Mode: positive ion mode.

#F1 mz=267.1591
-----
95.086 0.12 C7H11+ loss of C8H12O4
99.044 0.35 C5H7O2+ loss of C10H16O2
101.060 0.15 C5H9O2+ loss of C10H14O2
107.086 0.18 C8H11+ loss of C7H12O4
109.065 0.11 C7H9O+ loss of C8H14O3
111.081 0.13 C7H11O+ loss of C8H12O3
121.101 0.19 C9H13+ loss of C6H10O4
123.081 0.23 C8H11O+ loss of C7H12O3
125.060 0.25 C7H9O2+ loss of C8H14O2
125.096 0.11 C8H13O+ loss of C7H10O3
141.091 0.12 C8H13O2+ loss of C7H10O2
149.096 0.27 C10H13O+ loss of C5H10O3
163.112 0.11 C11H15O+ loss of C4H8O3
164.107 0.14
167.107 0.26 C10H15O2+ loss of C5H8O2
173.096 0.11 C12H13O+ loss of C3H10O3
189.128 0.22 C13H17O+ loss of C2H6O3
191.107 0.28 C12H15O2+ loss of C3H8O2
207.138 0.14 C13H19O2+ loss of C2H4O2
209.117 1.00 C12H17O3+ loss of C3H6O
210.121 0.15
225.091 0.11
227.059 0.39
231.138 0.20 C15H19O2+ loss of 2 H2O
245.069 0.75
249.148 0.47 C15H21O3+ loss of H2O
263.080 0.24
267.158 0.31 precursor
-----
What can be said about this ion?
Ion C15H23O4+, likely [M+H]+ of C15H22O4; structure open. (p = 0.79). It comes off at 3.1 min.

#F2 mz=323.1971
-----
95.085 0.03
108.081 0.54 C7H10N+
109.084 0.04
122.097 0.02
124.076 0.05 C7H10NO+ loss of C10H17NO3
125.023 0.03
138.092 0.08 C8H12NO+ loss of C9H15NO3
150.091 0.05 C9H12NO+ loss of C8H15NO3
156.102 0.07 C8H14NO2+ loss of C9H13NO2
166.086 0.18 C9H12NO2+ loss of C8H15NO2
168.102 1.00 C9H14NO2+ loss of C8H13NO2
169.105 0.11
180.102 0.52 C10H14NO2+ loss of C7H13NO2
181.105 0.06
182.118 0.06 C10H16NO2+ loss of C7H11NO2
245.165 0.10 C15H21N2O+ loss of C2H6O3
261.042 0.03
305.186 0.20 C17H25N2O3+ loss of H2O
306.190 0.05
-----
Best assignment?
Ion formula probably C17H27N2O4+. (p = 0.64). It comes off at 3.1 min.

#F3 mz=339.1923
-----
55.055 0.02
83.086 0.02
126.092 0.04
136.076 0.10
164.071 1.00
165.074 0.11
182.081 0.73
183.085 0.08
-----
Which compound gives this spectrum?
Low-mass fragments fit 136.076 C8H10NO+. Candidate ion formulas, none certain: C17H27N2O5+, score 0.09. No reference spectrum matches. It comes off at 3.1 min.

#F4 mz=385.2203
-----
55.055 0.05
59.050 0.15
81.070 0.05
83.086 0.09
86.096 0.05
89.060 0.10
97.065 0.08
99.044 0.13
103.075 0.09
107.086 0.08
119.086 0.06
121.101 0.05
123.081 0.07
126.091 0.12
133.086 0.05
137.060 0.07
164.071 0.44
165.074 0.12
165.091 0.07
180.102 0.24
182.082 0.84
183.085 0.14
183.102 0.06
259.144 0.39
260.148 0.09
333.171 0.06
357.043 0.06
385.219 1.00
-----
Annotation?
Ion formula probably C18H34NaO7+. Another ion of the same compound would help confirm this. Some main peaks are unassigned, so the spectrum may be mixed. It comes off at 3.1 min.

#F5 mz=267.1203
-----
69.034 0.06 C4H5O+ loss of C8H15NaO4
83.049 0.03 C5H7O+ loss of C7H13NaO4
97.065 0.03 C6H9O+ loss of C6H11NaO4
99.044 0.13 C5H7O2+ loss of C7H13NaO3
101.060 0.03 C5H9O2+ loss of C7H11NaO3
109.065 0.02 C7H9O+ loss of C5H11NaO4
111.080 0.02 C7H11O+ loss of C5H9NaO4
121.101 0.03 C9H13+ loss of C3H7NaO5
123.080 0.04 C8H11O+ loss of C4H9NaO4
125.060 0.05 C7H9O2+ loss of C5H11NaO3
125.096 0.03 C8H13O+ loss of C4H7NaO4
127.075 0.04 C7H11O2+ loss of C5H9NaO3
131.086 0.03 C10H11+ loss of C2H9NaO5
135.081 0.02 C9H11O+ loss of C3H9NaO4
149.096 0.05 C10H13O+ loss of C2H7NaO4
167.107 0.02 C10H15O2+ loss of C2H5NaO3
171.117 0.03
173.096 0.03 C12H13O+ loss of H7NaO4
189.128 0.04
191.107 0.05 C12H15O2+ loss of H5NaO3
207.101 0.02 C12H15O3+ loss of H5NaO2
207.138 0.03
209.117 0.13 C12H17O3+ loss of H3NaO2
231.138 0.03
245.070 0.03
249.112 0.03
249.148 0.08
267.120 1.00 precursor
-----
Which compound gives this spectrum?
Ion C12H20NaO5+, likely [M+Na]+ of C12H20O5; structure open. (p = 0.85). It comes off at 3.1 min.

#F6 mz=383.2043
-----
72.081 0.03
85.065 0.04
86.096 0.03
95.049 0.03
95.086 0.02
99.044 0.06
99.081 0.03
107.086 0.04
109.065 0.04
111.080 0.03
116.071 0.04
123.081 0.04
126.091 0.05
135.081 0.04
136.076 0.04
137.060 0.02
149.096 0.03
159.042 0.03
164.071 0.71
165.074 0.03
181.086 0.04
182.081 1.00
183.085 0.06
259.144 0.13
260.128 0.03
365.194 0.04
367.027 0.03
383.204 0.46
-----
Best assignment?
Ion formula probably C18H32NaO7+. This spectrum alone may not be enough to confirm it. Some main peaks are unassigned, so the spectrum may be mixed. It comes off at 3.1 min.

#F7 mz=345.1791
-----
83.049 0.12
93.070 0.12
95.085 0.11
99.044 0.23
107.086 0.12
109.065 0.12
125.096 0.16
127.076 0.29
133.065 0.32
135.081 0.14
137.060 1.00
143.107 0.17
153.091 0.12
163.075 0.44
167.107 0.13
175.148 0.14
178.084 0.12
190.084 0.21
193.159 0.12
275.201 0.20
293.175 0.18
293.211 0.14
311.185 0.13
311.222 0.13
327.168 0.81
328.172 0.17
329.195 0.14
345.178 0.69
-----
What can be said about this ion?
Low-mass fragments fit 167.107 C10H15O2+, 143.107 C8H15O2+, 137.060 C8H9O2+, 135.081 C9H11O+, 127.076 C7H11O2+, 125.096 C8H13O+, 109.065 C7H9O+, 107.086 C8H11+, 99.044 C5H7O2+, 95.085 C7H11+, 93.070 C7H9+, 83.049 C5H7O+. No confident formula. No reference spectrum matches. It comes off at 3.2 min.

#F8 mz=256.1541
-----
86.060 0.13
89.060 0.10 C4H9O2+ loss of C9H13NO2
95.049 0.11 C6H7O+ loss of C7H15NO3
95.086 0.49 C7H11+ loss of C6H11NO4
97.065 0.10 C6H9O+ loss of C7H13NO3
99.044 0.12 C5H7O2+ loss of C8H15NO2
101.060 0.20 C5H9O2+ loss of C8H13NO2
105.034 0.18 C7H5O+ loss of C6H17NO3
107.086 0.10 C8H11+ loss of C5H11NO4
109.101 0.12 C8H13+ loss of C5H9NO4
111.080 0.11 C7H11O+ loss of C6H11NO3
119.086 0.14 C9H11+ loss of C4H11NO4
121.101 0.25 C9H13+ loss of C4H9NO4
123.080 0.10 C8H11O+ loss of C5H11NO3
129.055 0.21 C6H9O3+ loss of C7H13NO
135.117 0.11 C10H15+ loss of C3H7NO4
141.091 0.22 C8H13O2+ loss of C5H9NO2
149.060 1.00
150.063 0.10
163.112 0.15 C11H15O+ loss of C2H7NO3
165.091 0.12 C10H13O2+ loss of C3H9NO2
179.107 0.17 C11H15O2+ loss of C2H7NO2
181.122 0.23 C11H17O2+ loss of C2H5NO2
183.102 0.41 C10H15O3+ loss of C3H7NO
221.117 0.14 C13H17O3+ loss of H2O + NH3
223.133 0.22
239.128 0.13 C13H19O4+ loss of NH3
241.144 0.19
-----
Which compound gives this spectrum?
Ion C13H22NO4+, likely [M+NH4]+ of C13H18O4; structure open. (p = 0.98). It comes off at 3.2 min.
Chance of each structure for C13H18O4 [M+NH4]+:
2-(2-ethoxyethoxy)ethyl benzoate, CCOCCOCCOC(=O)c1ccccc1 22%
not listed 78%

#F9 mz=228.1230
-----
105.034 0.26 C7H5O+ benzoyl
106.037 0.02
149.060 1.00 C9H9O2+ loss of C2H9NO2
150.063 0.11
-----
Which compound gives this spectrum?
Likely 2-(2-Hydroxyethoxy)ethyl benzoate, O=C(OCCOCCO)c1ccccc1 (C11H14O4, [M+NH4]+). (p = 0.82). It comes off at 3.2 min.
Chance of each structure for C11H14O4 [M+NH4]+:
2-(2-Hydroxyethoxy)ethyl benzoate, O=C(OCCOCCO)c1ccccc1 82%
not listed 18%

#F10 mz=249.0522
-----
57.034 0.31 C3H5O+ loss of C8H9KO3
81.070 0.36 C6H9+ loss of C5H5KO4
95.049 0.30 C6H7O+ loss of C5H7KO3
95.085 0.54 C7H11+ loss of C4H3KO4
99.044 0.57 C5H7O2+ loss of C6H7KO2
100.076 0.60
105.070 0.51 C8H9+ loss of C3H5KO4
107.086 0.33 C8H11+ loss of C3H3KO4
111.081 0.32 C7H11O+ loss of C4H3KO3
119.086 0.35 C9H11+ loss of C2H3KO4
123.080 0.47 C8H11O+ loss of C3H3KO3
123.117 0.34
124.087 0.32
125.091 0.36
131.086 0.75 C10H11+ loss of CH3KO4
135.081 0.39 C9H11O+ loss of C2H3KO3
145.102 1.00
147.116 0.29
159.080 0.37 C11H11O+ loss of H3KO3
161.096 0.36
171.117 0.69
173.096 0.76
173.133 0.40
185.133 0.38
191.107 0.54
204.079 0.29
231.138 0.39
249.053 0.72 precursor
-----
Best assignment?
Ion formula probably C11H14KO4+. This scan alone may not settle the call. (p = 0.76). It comes off at 3.2 min.

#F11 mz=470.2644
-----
55.055 0.10 C4H7+
83.086 0.13 C6H11+
124.076 0.03
126.092 0.15 C7H12NO+
166.086 0.17 C9H12NO2+
178.086 0.05 C10H12NO2+
180.102 0.11 C10H14NO2+
194.082 0.03
285.160 0.04 C17H21N2O2+ loss of C9H15NO3
303.171 0.03
344.173 0.04
345.181 1.00 C19H25N2O4+ loss of C7H11NO
346.184 0.22
347.186 0.03
470.265 0.59 precursor
-----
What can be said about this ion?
Ion formula probably C26H36N3O5+. Possibly formed in the source. (p = 0.86). It comes off at 3.2 min.

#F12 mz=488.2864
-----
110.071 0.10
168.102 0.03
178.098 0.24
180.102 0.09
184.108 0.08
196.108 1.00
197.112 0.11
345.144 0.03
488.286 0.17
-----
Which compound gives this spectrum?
Low-mass fragments fit 110.071 C5H8N3+. Candidate ion formulas, none certain: C25H38N5O5+, score 0.24. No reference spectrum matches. It comes off at 3.3 min.

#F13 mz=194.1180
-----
81.070 0.05 C6H9+ loss of C5H7NO2
82.065 0.14 C5H8N+ loss of C6H8O2
85.945 0.05
89.060 0.19
93.070 0.06 C7H9+ loss of C4H7NO2
94.065 0.06 C6H8N+ loss of C5H8O2
95.049 0.04 C6H7O+ loss of C5H9NO
95.085 0.04 C7H11+ loss of C4H5NO2
105.034 0.04 C7H5O+ loss of C4H11NO
108.081 0.04 C7H10N+ loss of C4H6O2
113.060 0.06 C6H9O2+ loss of C5H7N
119.086 0.04 C9H11+ loss of C2H5NO2
130.017 0.05
131.951 0.05
133.086 0.06
135.044 0.12 C8H7O2+ loss of C3H9N
135.081 0.05 C9H11O+ loss of C2H5NO
135.117 0.06 C10H15+ loss of CHNO2
138.055 0.52 C7H8NO2+ loss of C4H8
138.066 0.07
141.970 0.07
142.978 0.06
148.112 0.16 C10H14N+ loss of CH2O2
149.962 0.09
170.973 0.16
172.978 0.06
177.127 0.04
194.118 1.00 precursor
-----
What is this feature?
Ion C11H16NO2+, likely [M+H]+ of C11H15NO2; structure open. (p = 0.72). It comes off at 3.3 min.

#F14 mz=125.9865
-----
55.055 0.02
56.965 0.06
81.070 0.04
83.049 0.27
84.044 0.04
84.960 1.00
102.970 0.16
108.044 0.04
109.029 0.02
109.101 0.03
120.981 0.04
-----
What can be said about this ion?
Likely calcium adduct ion: CaC3H4NO2+. (p = 0.65). It comes off at 3.3 min.

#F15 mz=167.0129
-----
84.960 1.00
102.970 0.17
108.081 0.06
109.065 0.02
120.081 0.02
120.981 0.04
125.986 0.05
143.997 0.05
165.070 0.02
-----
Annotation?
Reads as inorganic or metal-containing ion. (p = 0.80). It comes off at 3.3 min.

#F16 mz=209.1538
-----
71.049 0.05 C4H7O+ loss of C9H14O
81.070 0.03
83.049 0.05 C5H7O+ loss of C8H14O
93.070 0.09 C7H9+ loss of C6H12O2
95.049 0.04
99.044 0.19 C5H7O2+ loss of C8H14
99.080 0.16 C6H11O+ loss of C7H10O
105.034 0.50 C7H5O+ loss of C6H16O
105.070 0.03
107.086 0.04 C8H11+ loss of C5H10O2
109.065 0.07 C7H9O+ loss of C6H12O
109.101 0.16 C8H13+ loss of C5H8O2
111.080 0.05 C7H11O+ loss of C6H10O
121.101 0.03
127.076 0.07 C7H11O2+ loss of C6H10
133.101 0.09 C10H13+ loss of C3H8O2
135.081 0.03
145.101 0.04 C11H13+ loss of C2H8O2
149.060 1.00
149.133 0.03
151.112 0.05 C10H15O+ loss of C3H6O
153.091 0.15 C9H13O2+ loss of C4H8
163.112 0.04
164.107 0.04
165.128 0.04 C11H17O+ loss of C2H4O
173.133 0.03
191.107 0.06
209.154 0.04 precursor
-----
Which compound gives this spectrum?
Ion C13H21O2+, likely [M+H]+ of C13H20O2; structure open. (p = 0.89). It comes off at 3.3 min.

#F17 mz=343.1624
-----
81.070 0.08 C6H9+
83.049 0.08 C5H7O+
93.070 0.11 C7H9+
95.049 0.07 C6H7O+
97.065 0.09 C6H9O+
99.044 0.07 C5H7O2+
105.070 0.09 C8H9+
107.085 0.07 C8H11+
109.065 0.09 C7H9O+
119.086 0.06 C9H11+
121.101 0.06 C9H13+
123.081 0.12 C8H11O+
125.096 0.07 C8H13O+
127.076 0.20 C7H11O2+
133.101 0.06 C10H13+
135.081 0.10 C9H11O+
137.096 0.06 C9H13O+
141.091 0.07 C8H13O2+
148.073 0.13 C7H11NNaO+ loss of C10H13NO3
153.091 0.06 C9H13O2+ loss of C8H11N2NaO2
165.091 0.08 C10H13O2+ loss of C7H11N2NaO2
202.084 0.55 C10H13NNaO2+ loss of C7H11NO2
273.184 0.08
289.179 0.07
291.195 0.20
309.169 0.08
327.167 0.08
343.162 1.00 precursor
-----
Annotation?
Ion formula probably C17H24N2NaO4+. (p = 0.51). It comes off at 3.3 min.
Chance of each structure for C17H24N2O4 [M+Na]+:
COC(=O)C(Cc1ccccc1)NC(=O)C(CC(C)C)NC=O 18%
not listed 82%

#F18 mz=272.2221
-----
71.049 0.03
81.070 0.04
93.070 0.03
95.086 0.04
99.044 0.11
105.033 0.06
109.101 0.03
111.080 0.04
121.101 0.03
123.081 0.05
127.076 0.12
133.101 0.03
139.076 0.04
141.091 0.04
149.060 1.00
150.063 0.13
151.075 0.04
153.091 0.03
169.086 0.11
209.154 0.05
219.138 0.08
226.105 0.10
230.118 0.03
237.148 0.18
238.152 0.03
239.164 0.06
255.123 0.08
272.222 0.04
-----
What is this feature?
Ion formula probably C15H30NO3+. It comes off at 3.3 min.

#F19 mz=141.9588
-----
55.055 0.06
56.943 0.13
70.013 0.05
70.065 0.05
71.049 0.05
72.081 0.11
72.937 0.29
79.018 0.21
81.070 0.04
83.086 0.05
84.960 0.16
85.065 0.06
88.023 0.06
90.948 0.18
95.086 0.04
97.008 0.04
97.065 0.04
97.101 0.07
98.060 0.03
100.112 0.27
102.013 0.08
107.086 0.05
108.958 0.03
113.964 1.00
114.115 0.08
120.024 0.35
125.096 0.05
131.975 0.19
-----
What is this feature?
Likely iron adduct ion: FeC3H4NO2+. (p = 0.97). It comes off at 3.3 min.
